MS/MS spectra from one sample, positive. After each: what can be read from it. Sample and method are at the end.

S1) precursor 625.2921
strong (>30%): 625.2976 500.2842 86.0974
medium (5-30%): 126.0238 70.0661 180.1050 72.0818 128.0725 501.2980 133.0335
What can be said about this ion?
By mass alone: 86.0974 C5H12N+, 72.0818 C4H10N+, 70.0661 C4H8N+. Often a marker: 86.0974 (leucine or isoleucine immonium), 70.0661 (proline immonium); isomers are possible. tR 3.2 min.

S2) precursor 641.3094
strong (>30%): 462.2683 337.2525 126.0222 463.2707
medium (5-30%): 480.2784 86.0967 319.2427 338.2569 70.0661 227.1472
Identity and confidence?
By mass alone: 86.0967 C5H12N+, 70.0661 C4H8N+. Often a marker: 86.0967 (leucine or isoleucine immonium), 70.0661 (proline immonium); isomers are possible. tR 3.2 min.

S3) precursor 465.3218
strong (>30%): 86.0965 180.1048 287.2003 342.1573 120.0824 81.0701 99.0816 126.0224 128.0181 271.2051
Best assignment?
By mass alone: 86.0965 C5H12N+, 81.0701 C6H9+. Often a marker: 86.0965 (leucine or isoleucine immonium); isomers are possible. tR 3.2 min.

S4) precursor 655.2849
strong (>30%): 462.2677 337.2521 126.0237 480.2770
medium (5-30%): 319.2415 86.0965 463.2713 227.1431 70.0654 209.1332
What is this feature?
By mass alone: 86.0965 C5H12N+, 70.0654 C4H8N+. Often a marker: 86.0965 (leucine or isoleucine immonium), 70.0654 (proline immonium); isomers are possible. tR 3.2 min.

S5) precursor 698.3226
strong (>30%): 450.1699 [C21H28N3O6S+] 451.1737
medium (5-30%): 283.1439 698.3222 [precursor] 301.1538 180.1048 [C7H18NO2S+] 325.1543 573.2394 284.1507 225.1389
What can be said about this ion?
Ion C35H48N5O8S+, likely [M+H]+ of C35H47N5O8S; structure open. Class: Tetrapyrroles and derivatives. tR 3.2 min.

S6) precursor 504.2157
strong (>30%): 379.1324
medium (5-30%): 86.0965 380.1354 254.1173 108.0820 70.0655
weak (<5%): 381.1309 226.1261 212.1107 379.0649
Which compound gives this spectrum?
By mass alone: 86.0965 C5H12N+, 70.0655 C4H8N+. Often a marker: 86.0965 (leucine or isoleucine immonium); isomers are possible. tR 3.2 min.

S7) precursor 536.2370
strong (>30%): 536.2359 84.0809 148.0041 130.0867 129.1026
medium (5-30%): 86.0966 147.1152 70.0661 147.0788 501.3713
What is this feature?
By mass alone: 130.0867 C6H12NO2+, 86.0966 C5H12N+, 84.0809 C5H10N+, 70.0661 C4H8N+. Often a marker: 86.0966 (leucine or isoleucine immonium), 84.0809 (lysine or pipecolate immonium); isomers are possible. tR 3.3 min.

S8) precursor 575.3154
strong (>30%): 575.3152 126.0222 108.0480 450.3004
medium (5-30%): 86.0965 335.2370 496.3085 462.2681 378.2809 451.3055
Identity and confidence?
By mass alone: 86.0965 C5H12N+. Often a marker: 86.0965 (leucine or isoleucine immonium); isomers are possible. Tentative formulas, best first: C31H47N2O6S+ 0.10. tR 3.3 min.

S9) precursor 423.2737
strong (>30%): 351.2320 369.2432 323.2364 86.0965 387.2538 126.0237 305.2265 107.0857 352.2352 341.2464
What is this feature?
Precursor loses 2 H2O to 387.2538, 3 H2O to 369.2432. By mass alone: 107.0857 C8H11+, 86.0965 C5H12N+. Often a marker: 86.0965 (leucine or isoleucine immonium); isomers are possible. tR 3.3 min.

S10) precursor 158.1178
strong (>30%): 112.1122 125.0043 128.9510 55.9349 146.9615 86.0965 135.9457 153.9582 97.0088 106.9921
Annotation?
Ion C8H16NO2+, likely [M+H]+ of C8H15NO2; structure open. Much of the strong signal is not assigned to this ion. tR 3.3 min.

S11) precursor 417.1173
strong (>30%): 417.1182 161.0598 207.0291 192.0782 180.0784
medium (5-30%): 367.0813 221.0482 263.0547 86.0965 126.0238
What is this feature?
By mass alone: 86.0965 C5H12N+. Often a marker: 86.0965 (leucine or isoleucine immonium); isomers are possible. tR 3.3 min.

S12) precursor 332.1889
strong (>30%): 126.0222 109.1013 [C8H13+] 95.0856 [C7H11+] 123.1170 [C9H15+] 81.0701 [C6H9+] 83.0857 [C6H11+] 69.0702 [C5H9+] 219.1380 [C14H19O2+ (C2H11NO2S lost)] 255.1587 [C14H23O4+ (C2H7NS lost)]
medium (5-30%): 173.1329 [C13H17+ (C3H13NO4S lost)]
Annotation?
Tentative composition C16H30NO4S+. A better scan would help confirm this. tR 3.3 min.

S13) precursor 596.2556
strong (>30%): 462.2674 [C22H40NO9+ (C4H6OS2 lost)] 126.0221 [C2H8NO3S+] 337.2520 [C24H33O+] 319.2416 [C24H31+] 209.1326 [C16H17+] 463.2708 227.1431 [C16H19O+]
medium (5-30%): 208.0639 [C7H14NO4S+] 338.2553 199.1484 [C15H19+]
Annotation?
Tentatively 3-Sulfocholyltaurine, CC(CCC(=O)NCCS(=O)(=O)O)C1CCC2C3C(O)CC4CC(OS(=O)(=O)O)CCC4(C)C3CC(O)C12C or a related isomer (C26H45NO10S2, [M+H]+). Class: Steroids and steroid derivatives. tR 3.3 min.
Possible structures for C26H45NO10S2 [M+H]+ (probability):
- 0.40 3-Sulfocholyltaurine, CC(CCC(=O)NCCS(=O)(=O)O)C1CCC2C3C(O)CC4CC(OS(=O)(=O)O)CCC4(C)C3CC(O)C12C
- 0.13 CC(CCC(=O)NCCS(=O)(=O)O)C1CCC2C3C(OS(=O)(=O)O)CC4CC(O)CCC4(C)C3CC(O)C12C
- 0.06 CC(CCC(=O)NCCS(=O)(=O)O)C1CCC2C3C(OS(=O)(=O)O)C(O)C4CC(O)CCC4(C)C3CCC12C
- 0.41 none of these

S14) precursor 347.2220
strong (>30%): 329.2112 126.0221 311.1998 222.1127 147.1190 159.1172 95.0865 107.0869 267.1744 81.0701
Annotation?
Precursor loses H2O to 329.2112, 2 H2O to 311.1998. By mass alone: 159.1172 C12H15+, 95.0865 C7H11+, 81.0701 C6H9+. tR 3.3 min.

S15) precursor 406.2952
strong (>30%): 406.2954 [precursor] 388.2851 [C24H38NO3+ (H2O lost)]
medium (5-30%): 353.2476 [C24H33O2+ (2 H2O + NH3 lost)] 389.2900 371.2663 159.1191 157.1014 [C12H13+] 95.0866 [C7H11+] 147.1171 [C11H15+]
weak (<5%): 81.0700 [C6H9+]
Which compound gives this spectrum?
Ion C24H40NO4+, likely [M+H]+ of C24H39NO4; structure open. Class: Steroids and steroid derivatives. tR 3.3 min.
Possible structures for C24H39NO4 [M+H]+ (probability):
- 0.13 CC(CCC(=O)O)C1CCC2C3C(=NO)CC4CC(O)CCC4(C)C3CCC12C
- 0.10 CC(CCC(=O)O)C1CCC2C3NC(=O)CC4CC(O)CCC4(C)C3CCC12C
- 0.06 CC(CCC(=O)O)C1CCC2C3CCC4CC(O)CCC4(C)C3CC(=O)NC12C
- 0.06 CC(CCC(=O)O)C1CCC2C3C(N)C(=O)C4CC(O)CCC4(C)C3CCC12C (in silico)
- 0.04 CC(CCC(=O)O)C1CCC2C1(C)CCC1C3(C)CCC(O)CC3CC(=O)C12N
- 0.61 none of these

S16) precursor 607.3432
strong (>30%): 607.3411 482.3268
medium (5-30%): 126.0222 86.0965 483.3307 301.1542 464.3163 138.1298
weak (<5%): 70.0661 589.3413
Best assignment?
By mass alone: 86.0965 C5H12N+, 70.0661 C4H8N+. Often a marker: 86.0965 (leucine or isoleucine immonium); isomers are possible. tR 3.4 min.

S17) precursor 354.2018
strong (>30%): 211.1444 [C11H19N2O2+ (C6H9NO3 lost)] 116.0707 [C5H10NO2+]
medium (5-30%): 86.0965 [C5H12N+] 212.1480 274.1794 183.1493 [C10H19N2O+ (C7H9NO4 lost)] 70.0654 [C4H8N+] 157.1006 [C12H13+ (C5H15N3O5 lost)] 147.1170 [C11H15+] 133.1031
Identity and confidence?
Ion C17H28N3O5+, likely [M+H]+ of C17H27N3O5; structure open. tR 3.4 min.

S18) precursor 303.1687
strong (>30%): 180.1020 [C10H14NO2+ (C7H9NO lost)]
medium (5-30%): 124.0759 [C7H10NO+ (C10H13NO2 lost)] 181.1055 126.0221
weak (<5%): 138.0934 257.1277 81.0708 125.0808 95.0866 86.0972
Identity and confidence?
Tentative composition C17H23N2O3+. tR 3.4 min.

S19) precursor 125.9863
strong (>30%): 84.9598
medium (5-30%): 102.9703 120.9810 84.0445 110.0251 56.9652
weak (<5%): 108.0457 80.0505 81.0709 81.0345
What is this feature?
Reads as calcium adduct ion (CaC3H4NO2+). tR 3.4 min.

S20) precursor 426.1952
strong (>30%): 165.0911 [C10H13O2+]
medium (5-30%): 301.1792 [C19H25O3+ (C2H7NO3S lost)] 203.1069 [C13H15O2+] 283.1683 [C19H23O2+ (C2H9NO4S lost)] 126.0221 [C2H8NO3S+] 426.1940 [precursor] 166.0946 177.0910 [C11H13O2+] 208.0674 149.0962 [C10H13O+]
What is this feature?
Ion C21H32NO6S+, likely [M+H]+ of C21H31NO6S; structure open. tR 3.4 min.

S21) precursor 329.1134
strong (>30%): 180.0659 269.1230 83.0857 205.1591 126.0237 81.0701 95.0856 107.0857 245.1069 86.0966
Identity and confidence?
Tentative composition C17H17N2O5+. A better scan would help confirm this. tR 3.4 min.

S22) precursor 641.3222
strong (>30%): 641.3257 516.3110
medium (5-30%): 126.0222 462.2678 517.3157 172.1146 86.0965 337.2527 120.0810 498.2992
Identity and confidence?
By mass alone: 120.0810 C8H10N+, 86.0965 C5H12N+. Often a marker: 120.0810 (phenylalanine immonium), 86.0965 (leucine or isoleucine immonium); isomers are possible. tR 3.4 min.

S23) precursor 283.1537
strong (>30%): 205.0862 [C12H13O3+ (C3H10O2 lost)] 151.0391 [C8H7O3+ (C7H16O2 lost)] 193.0862 [C11H13O3+ (C4H10O2 lost)] 247.1326 [C15H19O3+ (2 H2O lost)]
medium (5-30%): 248.1357 107.0491 [C7H7O+ (C8H16O4 lost)] 152.0442 206.0922 194.0928 [C11H14O3+•] 95.0865 [C7H11+ (C8H12O5 lost)]
Best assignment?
Ion C15H23O5+, likely [M+H]+ of C15H22O5; structure open. tR 3.4 min.

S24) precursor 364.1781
strong (>30%): 126.0221 [C2H8NO3S+] 221.1536 [C14H21O2+ (C2H9NO4S lost)] 91.0542 [C7H7+] 346.1678 [C16H28NO5S+ (H2O lost)]
medium (5-30%): 203.1431 [C14H19O+ (C2H11NO5S lost)] 175.1482 [C13H19+ (C3H11NO6S lost)] 119.0858 [C9H11+] 93.0709 [C7H9+] 95.0865 [C7H11+] 328.1578 [C16H26NO4S+ (2 H2O lost)]
Best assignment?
Tentatively the lipid FA 14:2;O2 amide of taurine (C16H29NO6S, [M+H]+). tR 3.4 min.

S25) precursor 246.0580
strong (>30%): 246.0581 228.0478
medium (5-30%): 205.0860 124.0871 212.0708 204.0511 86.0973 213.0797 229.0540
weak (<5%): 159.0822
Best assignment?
Tentative composition C13H12NO2S+. A better scan would help confirm this. tR 3.5 min.

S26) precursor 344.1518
strong (>30%): 193.1590 [C13H21O+ (C3H5NO4S lost)] 219.1380 [C14H19O2+ (C2H7NO3S lost)] 344.1523 [precursor] 177.1275 [C12H17O+ (C4H9NO4S lost)] 327.2317 253.1948
medium (5-30%): 159.1190 95.0856 [C7H11+] 121.1028 109.1013 [C8H13+]
Identity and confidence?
Ion C16H26NO5S+, likely [M+H]+ of C16H25NO5S; structure open. tR 3.5 min.

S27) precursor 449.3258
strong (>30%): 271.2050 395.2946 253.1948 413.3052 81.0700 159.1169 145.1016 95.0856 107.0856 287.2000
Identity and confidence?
Precursor loses 2 H2O to 413.3052, 3 H2O to 395.2946. By mass alone: 159.1169 C12H15+, 145.1016 C11H13+, 107.0856 C8H11+, 95.0856 C7H11+, 81.0700 C6H9+. tR 3.5 min.

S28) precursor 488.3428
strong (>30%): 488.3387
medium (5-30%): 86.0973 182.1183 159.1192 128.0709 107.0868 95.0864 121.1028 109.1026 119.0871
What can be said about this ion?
By mass alone: 95.0864 C7H11+, 86.0973 C5H12N+. Often a marker: 86.0973 (leucine or isoleucine immonium); isomers are possible. tR 3.5 min.

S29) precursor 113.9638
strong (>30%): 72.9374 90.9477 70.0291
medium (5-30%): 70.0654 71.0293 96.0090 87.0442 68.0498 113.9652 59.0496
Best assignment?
Reads as iron adduct ion (FeC2H4NO+). tR 3.5 min.

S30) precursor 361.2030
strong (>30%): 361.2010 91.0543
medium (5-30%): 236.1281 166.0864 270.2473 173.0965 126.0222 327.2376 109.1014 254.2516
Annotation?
By mass alone: 109.1014 C8H13+, 91.0543 C7H7+. Often a marker: 91.0543 (benzyl or tropylium); isomers are possible. tR 3.5 min.

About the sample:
Organism: Mus musculus
Acquired on: Q-Exactive
Study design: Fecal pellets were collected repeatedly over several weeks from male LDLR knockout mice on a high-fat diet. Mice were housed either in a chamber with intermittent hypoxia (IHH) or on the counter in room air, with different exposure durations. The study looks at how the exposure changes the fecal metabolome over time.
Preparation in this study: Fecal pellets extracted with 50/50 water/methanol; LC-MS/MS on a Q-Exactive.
Setting: On counter
Time: collection 7
Treatment: room air control
Cage: 11
Genotype: LDLR knockout
Dose: 4 weeks
Material: feces
Latitude and longitude as deposited: 32.84 N, 117.26 W
Medium: high-fat diet
Extract: 50/50 water/methanol
Data set: Mouse Fecal Metabolites
